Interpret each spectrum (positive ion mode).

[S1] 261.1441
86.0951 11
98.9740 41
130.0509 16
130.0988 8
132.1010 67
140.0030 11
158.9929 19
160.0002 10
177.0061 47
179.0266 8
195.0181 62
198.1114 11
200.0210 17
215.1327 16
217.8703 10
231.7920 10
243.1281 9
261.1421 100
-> Ion formula probably C11H21N2O5+. Much of the strong signal is not assigned to this ion. Retention 3.2 min.

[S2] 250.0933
126.0770 7
136.0616 100 C5H6N5+
143.0258 20
146.0992 9
148.0381 10
157.0494 10
158.9349 8
160.0569 11
162.9739 9
171.0649 7
189.0128 21
191.0201 13
194.1071 12
197.0856 8
206.1850 7
231.1154 10
232.0841 10
250.0940 56 C10H12N5O3+ precursor
-> Ion formula probably C10H12N5O3+. Retention 3.2 min.

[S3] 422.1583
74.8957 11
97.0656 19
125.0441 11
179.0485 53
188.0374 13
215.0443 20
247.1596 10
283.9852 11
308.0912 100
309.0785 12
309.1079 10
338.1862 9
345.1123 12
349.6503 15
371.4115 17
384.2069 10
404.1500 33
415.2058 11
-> Formula candidates: C16H28N3O8S+ 0.32. Retention 3.2 min.

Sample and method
Organism or sample type: Mus musculus
MS platform: maXis
Title: CalTech murine model autism study
